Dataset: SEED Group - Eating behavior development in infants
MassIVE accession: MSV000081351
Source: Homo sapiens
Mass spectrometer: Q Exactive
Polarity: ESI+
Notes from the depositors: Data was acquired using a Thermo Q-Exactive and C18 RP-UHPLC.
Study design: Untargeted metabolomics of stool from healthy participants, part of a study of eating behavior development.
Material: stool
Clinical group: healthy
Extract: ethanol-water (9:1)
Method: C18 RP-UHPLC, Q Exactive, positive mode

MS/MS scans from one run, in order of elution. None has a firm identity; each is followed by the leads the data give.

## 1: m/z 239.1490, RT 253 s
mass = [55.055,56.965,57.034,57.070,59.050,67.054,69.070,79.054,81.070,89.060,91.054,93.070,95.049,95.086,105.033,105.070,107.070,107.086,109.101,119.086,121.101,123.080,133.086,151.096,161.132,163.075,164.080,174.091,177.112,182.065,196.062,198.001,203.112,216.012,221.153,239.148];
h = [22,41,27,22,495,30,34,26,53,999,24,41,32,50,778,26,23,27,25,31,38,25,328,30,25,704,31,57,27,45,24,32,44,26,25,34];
annotation = ["","","","","C3H7O+ (loss of C7H16O5)","","","","C6H9+ (loss of C4H14O6)","C4H9O2+ (loss of C6H14O4)","","C7H9+ (loss of C3H14O6)","","C7H11+ (loss of C3H12O6)","C7H5O+ (loss of C3H18O5)","","","","","","","","","","","","","","","","","","","","","C10H23O6+ precursor"]
Annotation: [M+H]+ of C10H22O6; best candidate, uncertain: pentaethylene glycol, OCCOCCOCCOCCOCCO.
Chance of each structure for C10H22O6 [M+H]+: pentaethylene glycol, OCCOCCOCCOCCOCCO (52%); not listed (48%)

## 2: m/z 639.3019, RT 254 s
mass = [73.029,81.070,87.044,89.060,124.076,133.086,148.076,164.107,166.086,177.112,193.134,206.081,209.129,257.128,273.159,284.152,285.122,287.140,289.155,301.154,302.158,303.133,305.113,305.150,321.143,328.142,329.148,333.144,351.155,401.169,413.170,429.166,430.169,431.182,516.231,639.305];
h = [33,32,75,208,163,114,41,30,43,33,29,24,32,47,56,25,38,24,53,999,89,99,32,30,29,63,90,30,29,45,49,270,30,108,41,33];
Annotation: Fragments with one fitting formula: 89.060 C4H9O2+, 87.044 C4H7O2+. Often a marker: 89.060 (polyethylene glycol unit); isomers are possible.

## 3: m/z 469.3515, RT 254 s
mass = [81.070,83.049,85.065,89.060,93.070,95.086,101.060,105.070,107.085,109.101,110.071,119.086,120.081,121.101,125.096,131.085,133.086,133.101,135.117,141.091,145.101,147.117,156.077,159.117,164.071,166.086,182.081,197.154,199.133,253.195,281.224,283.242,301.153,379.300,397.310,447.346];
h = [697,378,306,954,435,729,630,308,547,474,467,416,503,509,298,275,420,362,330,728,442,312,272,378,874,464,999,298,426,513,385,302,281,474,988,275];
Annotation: Fragments with one fitting formula: 159.117 C12H15+, 147.117 C11H15+, 145.101 C11H13+, 135.117 C10H15+, 131.085 C10H11+, 125.096 C8H13O+, 121.101 C9H13+, 120.081 C8H10N+, 119.086 C9H11+, 110.071 C5H8N3+, 109.101 C8H13+, 107.085 C8H11+, 105.070 C8H9+, 101.060 C5H9O2+, 95.086 C7H11+, 93.070 C7H9+, 89.060 C4H9O2+, 85.065 C5H9O+, 83.049 C5H7O+, 81.070 C6H9+. Often a marker: 120.081 (phenylalanine immonium), 110.071 (histidine immonium), 89.060 (polyethylene glycol unit); isomers are possible.

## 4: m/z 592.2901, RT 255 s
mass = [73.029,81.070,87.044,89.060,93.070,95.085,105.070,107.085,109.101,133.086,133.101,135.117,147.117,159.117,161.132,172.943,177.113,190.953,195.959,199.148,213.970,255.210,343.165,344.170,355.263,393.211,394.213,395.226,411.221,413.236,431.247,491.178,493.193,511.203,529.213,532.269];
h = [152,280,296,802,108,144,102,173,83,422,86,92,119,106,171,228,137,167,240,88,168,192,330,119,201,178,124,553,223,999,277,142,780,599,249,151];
annotation = ["C3H5O2+","C6H9+","C4H7O2+","","C7H9+","C7H11+","C8H9+","C8H11+","C8H13+","","","C10H15+","C11H15+","C12H15+","C12H17+","","","","","C15H19+","","C19H27+","","","","C22H33O4S+ (loss of C7H14NNaO4)","","C22H35O4S+ (loss of C7H12NNaO4)","C22H35O5S+ (loss of C7H12NNaO3)","C22H37O5S+ (loss of C7H10NNaO3)","C22H39O6S+ (loss of C7H8NNaO2)","","","","","C27H43NNaO6S+ (loss of C2H4O2)"]
Annotation: Likely formula C29H47NO8S ([M+Na]+, ion C29H47NNaO8S+). A better scan would help confirm this.

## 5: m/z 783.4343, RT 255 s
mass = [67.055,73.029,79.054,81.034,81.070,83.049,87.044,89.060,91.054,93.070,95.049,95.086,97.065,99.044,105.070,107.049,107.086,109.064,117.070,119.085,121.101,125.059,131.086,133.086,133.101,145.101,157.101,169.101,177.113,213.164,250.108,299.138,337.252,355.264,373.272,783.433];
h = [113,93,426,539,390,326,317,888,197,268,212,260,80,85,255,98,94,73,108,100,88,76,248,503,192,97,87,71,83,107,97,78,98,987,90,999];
annotation = ["C5H7+","C3H5O2+","C6H7+","C5H5O+","C6H9+","C5H7O+","C4H7O2+","C4H9O2+","C7H7+","C7H9+","C6H7O+","C7H11+","C6H9O+","C5H7O2+","C8H9+","C7H7O+","C8H11+","C7H9O+","C9H9+","C9H11+","C9H13+","C7H9O2+","C10H11+","","","C11H13+","C12H13+","C13H13+","C8H17O4+","C16H21+","","","","C24H35O2+","","C35H68NaO17+ precursor"]
Annotation: Likely formula C35H68O17 ([M+Na]+, ion C35H68NaO17+). This ion alone may not settle the call.

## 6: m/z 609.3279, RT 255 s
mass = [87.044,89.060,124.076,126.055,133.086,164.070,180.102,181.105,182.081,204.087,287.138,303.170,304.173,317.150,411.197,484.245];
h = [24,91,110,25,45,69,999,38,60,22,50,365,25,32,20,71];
annotation = ["","","C7H10NO+","","","C9H10NO2+","C10H14NO2+","","C9H12NO3+","","C16H19N2O3+","C17H23N2O3+","","","","C26H34N3O6+ (loss of C7H11NO)"]
Annotation: Likely formula C33H44N4O7 ([M+H]+, ion C33H45N4O7+).
Chance of each structure for C33H44N4O7 [M+H]+: CCC1=C(C)C(Cc2[nH]c(Cc3[nH]c(CC4NC(=O)C(C)=C4CCO)c(C)c3CCC(=O)O)c(CCC(=O)O)c2C)NC1=O (30%); CC=C1C(=O)NC(Cc2[nH]c(Cc3[nH]c(=CC4NC(=O)C(C)C4CC)c(=CO)c3CCC(=O)O)c(CCC(=O)O)c2C)C1C (4%); CCC1C(=O)NC(Cc2[nH]c(Cc3[nH]c(C=C4NC(=O)C(C)C4CC)c(C)c3CCC(=O)O)c(CCC(=O)O)c2C)C1=CO (4%); not listed (62%)

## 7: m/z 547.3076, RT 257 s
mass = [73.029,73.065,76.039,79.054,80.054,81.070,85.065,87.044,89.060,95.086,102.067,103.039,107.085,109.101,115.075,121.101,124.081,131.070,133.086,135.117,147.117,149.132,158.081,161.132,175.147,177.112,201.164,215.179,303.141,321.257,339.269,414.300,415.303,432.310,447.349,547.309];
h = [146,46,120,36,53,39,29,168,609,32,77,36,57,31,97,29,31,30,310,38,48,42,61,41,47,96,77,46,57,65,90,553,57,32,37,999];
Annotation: Fragments with one fitting formula: 161.132 C12H17+, 149.132 C11H17+, 147.117 C11H15+, 135.117 C10H15+, 115.075 C6H11O2+, 109.101 C8H13+, 107.085 C8H11+, 103.039 C4H7O3+, 95.086 C7H11+, 89.060 C4H9O2+, 87.044 C4H7O2+, 81.070 C6H9+, 79.054 C6H7+, 76.039 C2H6NO2+, 73.065 C4H9O+, 73.029 C3H5O2+. Often a marker: 89.060 (polyethylene glycol unit); isomers are possible.

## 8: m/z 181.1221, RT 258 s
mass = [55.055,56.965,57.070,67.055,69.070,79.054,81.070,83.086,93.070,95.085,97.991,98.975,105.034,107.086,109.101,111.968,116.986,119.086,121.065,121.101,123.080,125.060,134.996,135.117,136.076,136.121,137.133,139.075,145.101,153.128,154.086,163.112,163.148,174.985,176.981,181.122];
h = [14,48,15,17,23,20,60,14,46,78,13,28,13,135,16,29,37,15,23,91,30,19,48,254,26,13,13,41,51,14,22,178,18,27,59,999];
annotation = ["C4H7+ (loss of C7H10O2)","","C4H9+ (loss of C7H8O2)","C5H7+ (loss of C6H10O2)","C5H9+ (loss of C6H8O2)","C6H7+ (loss of C5H10O2)","C6H9+ (loss of C5H8O2)","C6H11+ (loss of C5H6O2)","C7H9+ (loss of C4H8O2)","C7H11+ (loss of C4H6O2)","","","","C8H11+ (loss of C3H6O2)","C8H13+ (loss of C3H4O2)","","","C9H11+ (loss of C2H6O2)","C8H9O+ (loss of C3H8O)","C9H13+ (loss of C2H4O2)","C8H11O+ (loss of C3H6O)","C7H9O2+ (loss of C4H8)","","C10H15+ (loss of CH2O2)","","","C10H17+ (loss of CO2)","C8H11O2+ (loss of C3H6)","C11H13+ (loss of 2 H2O)","C10H17O+ (loss of CO)","","C11H15O+ (loss of H2O)","","","","C11H17O2+ precursor"]
Annotation: Tentatively Dihydroactinidiolide, CC1(C)CCCC2(C)OC(=O)C=C12 or a related isomer (C11H16O2, [M+H]+).
Chance of each structure for C11H16O2 [M+H]+: Dihydroactinidiolide, CC1(C)CCCC2(C)OC(=O)C=C12 (49%); not listed (51%)

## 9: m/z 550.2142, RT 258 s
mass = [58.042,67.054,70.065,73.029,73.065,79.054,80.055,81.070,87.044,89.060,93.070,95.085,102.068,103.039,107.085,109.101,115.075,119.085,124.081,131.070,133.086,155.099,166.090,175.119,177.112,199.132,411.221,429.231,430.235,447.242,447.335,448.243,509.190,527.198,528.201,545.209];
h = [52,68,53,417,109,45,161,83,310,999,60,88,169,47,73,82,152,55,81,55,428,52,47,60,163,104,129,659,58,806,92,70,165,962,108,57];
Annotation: Fragments with one fitting formula: 131.070 C6H11O3+, 119.085 C9H11+, 115.075 C6H11O2+, 109.101 C8H13+, 107.085 C8H11+, 95.085 C7H11+, 93.070 C7H9+, 89.060 C4H9O2+, 87.044 C4H7O2+, 81.070 C6H9+, 73.065 C4H9O+, 73.029 C3H5O2+, 70.065 C4H8N+, 67.054 C5H7+. Often a marker: 89.060 (polyethylene glycol unit); isomers are possible.

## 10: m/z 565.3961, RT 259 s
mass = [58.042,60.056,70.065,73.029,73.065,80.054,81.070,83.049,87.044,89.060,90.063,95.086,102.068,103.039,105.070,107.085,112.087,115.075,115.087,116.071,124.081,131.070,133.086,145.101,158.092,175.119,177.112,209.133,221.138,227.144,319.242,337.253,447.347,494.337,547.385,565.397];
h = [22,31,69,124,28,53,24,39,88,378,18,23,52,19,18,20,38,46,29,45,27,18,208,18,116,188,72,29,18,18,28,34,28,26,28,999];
annotation = ["","","C4H8N+","C3H5O2+","C4H9O+","","C6H9+","C5H7O+","C4H7O2+","","","C7H11+","","C4H7O3+","C8H9+","C8H11+","C5H10N3+","C6H11O2+","C5H11N2O+","C5H10NO2+","","C6H11O3+","","C11H13+","C6H12N3O2+","C6H15N4O2+","","C16H17+","","C16H19O+","","","","C30H44N3O3+ (loss of H9NO3)","C30H51N4O5+ (loss of H2O)","C30H53N4O6+ precursor"]
Annotation: [M+H]+ of C30H52N4O6; probably Arg-CA, CC(CCC(=O)NC(CCCNC(=N)N)C(=O)O)C1CCC2C3C(O)CC4CC(O)CCC4(C)C3CC(O)C12C or a near isomer. Likely class: Steroids and steroid derivatives.

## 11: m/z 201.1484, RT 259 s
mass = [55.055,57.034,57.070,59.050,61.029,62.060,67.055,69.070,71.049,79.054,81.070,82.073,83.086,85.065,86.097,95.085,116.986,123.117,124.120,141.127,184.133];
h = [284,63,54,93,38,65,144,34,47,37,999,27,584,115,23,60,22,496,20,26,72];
annotation = ["C4H7+ (loss of C7H14O3)","C3H5O+ (loss of C8H16O2)","C4H9+ (loss of C7H12O3)","C3H7O+ (loss of C8H14O2)","","","C5H7+ (loss of C6H14O3)","","C4H7O+ (loss of C7H14O2)","","C6H9+ (loss of C5H12O3)","","C6H11+ (loss of C5H10O3)","C5H9O+ (loss of C6H12O2)","","C7H11+ (loss of C4H10O3)","","C9H15+ (loss of C2H6O3)","","",""]
Annotation: Likely formula C11H20O3 ([M+H]+, ion C11H21O3+).

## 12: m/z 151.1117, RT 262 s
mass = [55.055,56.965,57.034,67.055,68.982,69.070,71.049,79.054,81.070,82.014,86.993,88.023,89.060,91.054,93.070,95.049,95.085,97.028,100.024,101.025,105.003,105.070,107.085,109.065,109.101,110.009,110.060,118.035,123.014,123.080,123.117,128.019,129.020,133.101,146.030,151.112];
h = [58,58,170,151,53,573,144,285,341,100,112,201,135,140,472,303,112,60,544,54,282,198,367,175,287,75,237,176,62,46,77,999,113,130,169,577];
annotation = ["C4H7+ (loss of C6H8O)","","C3H5O+ (loss of C7H10)","C5H7+ (loss of C5H8O)","","C5H9+ (loss of C5H6O)","C4H7O+ (loss of C6H8)","C6H7+ (loss of C4H8O)","C6H9+ (loss of C4H6O)","","","","","C7H7+ (loss of C3H8O)","C7H9+ (loss of C3H6O)","C6H7O+ (loss of C4H8)","C7H11+ (loss of C3H4O)","","","","","C8H9+ (loss of C2H6O)","C8H11+ (loss of C2H4O)","C7H9O+ (loss of C3H6)","C8H13+ (loss of C2H2O)","","","","","C8H11O+ (loss of C2H4)","C9H15+ (loss of CO)","","","","","C10H15O+ precursor"]
Annotation: Ion formula C10H15O+; adduct and structure open.

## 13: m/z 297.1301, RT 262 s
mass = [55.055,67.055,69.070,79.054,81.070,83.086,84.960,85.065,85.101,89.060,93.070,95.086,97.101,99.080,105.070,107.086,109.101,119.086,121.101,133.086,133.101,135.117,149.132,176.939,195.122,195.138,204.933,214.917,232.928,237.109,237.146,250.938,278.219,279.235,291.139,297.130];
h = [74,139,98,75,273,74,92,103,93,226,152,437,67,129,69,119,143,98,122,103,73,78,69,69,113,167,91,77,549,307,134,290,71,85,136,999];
annotation = ["C4H7+","C5H7+","C5H9+","C6H7+","C6H9+","C6H11+","","C5H9O+","C6H13+","C4H9O2+","C7H9+","C7H11+","C7H13+","C6H11O+ (loss of C7H11NaO5)","C8H9+ (loss of C5H13NaO6)","C8H11+ (loss of C5H11NaO6)","C8H13+ (loss of C5H9NaO6)","C9H11+ (loss of C4H11NaO6)","C9H13+ (loss of C4H9NaO6)","","","C10H15+ (loss of C3H7NaO6)","C11H17+ (loss of C2H5NaO6)","","C8H19O5+ (loss of C5H3NaO)","C12H19O2+ (loss of CH3NaO4)","","","","C11H18NaO4+ (loss of C2H4O2)","","","","","","C13H22NaO6+ precursor"]
Annotation: Likely formula C13H22O6 ([M+Na]+, ion C13H22NaO6+). A better scan would help confirm this.

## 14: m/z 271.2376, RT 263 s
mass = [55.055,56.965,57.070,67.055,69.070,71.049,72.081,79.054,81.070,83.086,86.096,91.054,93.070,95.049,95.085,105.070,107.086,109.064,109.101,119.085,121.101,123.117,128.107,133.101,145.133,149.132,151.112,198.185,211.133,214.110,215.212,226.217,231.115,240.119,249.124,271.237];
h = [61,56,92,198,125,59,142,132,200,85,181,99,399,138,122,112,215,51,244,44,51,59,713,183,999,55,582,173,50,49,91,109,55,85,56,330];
annotation = ["C4H7+","","C4H9+","C5H7+","C5H9+","C4H7O+","C4H10N+ (loss of C11H21NO2)","C6H7+ (loss of C9H24N2O2)","C6H9+ (loss of C9H22N2O2)","C6H11+ (loss of C9H20N2O2)","C5H12N+ (loss of C10H19NO2)","C7H7+ (loss of C8H24N2O2)","C7H9+ (loss of C8H22N2O2)","C6H7O+ (loss of C9H24N2O)","C7H11+ (loss of C8H20N2O2)","C8H9+ (loss of C7H22N2O2)","C8H11+ (loss of C7H20N2O2)","C7H9O+ (loss of C8H22N2O)","C8H13+ (loss of C7H18N2O2)","C9H11+ (loss of C6H20N2O2)","C9H13+ (loss of C6H18N2O2)","C9H15+ (loss of C6H16N2O2)","C7H14NO+ (loss of C8H17NO)","","C7H17N2O+ (loss of C8H14O)","C11H17+ (loss of C4H14N2O2)","","C12H24NO+ (loss of C3H7NO)","","","C12H27N2O+ (loss of C3H4O)","C14H28NO+ (loss of CH3NO)","","","","C15H31N2O2+ precursor"]
Annotation: Likely formula C15H30N2O2 ([M+H]+, ion C15H31N2O2+).
Chance of each structure for C15H30N2O2 [M+H]+: CCCCCCCC(=O)NCCCCCNC(C)=O (in silico) (20%); not listed (80%)

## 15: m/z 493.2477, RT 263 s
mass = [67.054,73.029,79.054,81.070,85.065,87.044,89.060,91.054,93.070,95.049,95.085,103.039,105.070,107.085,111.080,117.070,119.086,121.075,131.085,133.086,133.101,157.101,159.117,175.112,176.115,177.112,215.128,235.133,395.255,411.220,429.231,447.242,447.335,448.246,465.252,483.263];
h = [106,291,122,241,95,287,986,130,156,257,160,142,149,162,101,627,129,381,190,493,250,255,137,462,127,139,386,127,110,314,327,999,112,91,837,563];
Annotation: Losses from the precursor: CO to 465.252, CH2O2 to 447.242, CH2O2 + H2O to 429.231. Fragments with one fitting formula: 159.117 C12H15+, 157.101 C12H13+, 131.085 C10H11+, 121.075 C7H9N2+, 119.086 C9H11+, 117.070 C9H9+, 111.080 C7H11O+, 107.085 C8H11+, 105.070 C8H9+, 103.039 C4H7O3+, 95.085 C7H11+, 95.049 C6H7O+, 93.070 C7H9+, 91.054 C7H7+, 89.060 C4H9O2+, 87.044 C4H7O2+, 85.065 C5H9O+, 81.070 C6H9+, 79.054 C6H7+, 73.029 C3H5O2+, 67.054 C5H7+. Often a marker: 89.060 (polyethylene glycol unit); isomers are possible.

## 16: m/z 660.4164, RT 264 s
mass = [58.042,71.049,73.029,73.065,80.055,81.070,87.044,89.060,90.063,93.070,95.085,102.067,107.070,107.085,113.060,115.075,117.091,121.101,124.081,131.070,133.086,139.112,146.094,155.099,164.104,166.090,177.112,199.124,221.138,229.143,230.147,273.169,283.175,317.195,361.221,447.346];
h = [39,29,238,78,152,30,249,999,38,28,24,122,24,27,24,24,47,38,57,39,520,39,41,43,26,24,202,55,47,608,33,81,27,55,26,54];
annotation = ["","","C3H5O2+","C4H9O+","","","C4H7O2+","C4H9O2+","","","","","","","","","C6H13O2+","","","","","","","","","","C8H17O4+","","C10H21O5+","C12H21O4+","","C14H25O5+","","C16H29O6+","","C28H47O4+"]
Annotation: Likely formula C30H58O14 ([M+NH4]+, ion C30H62NO14+).
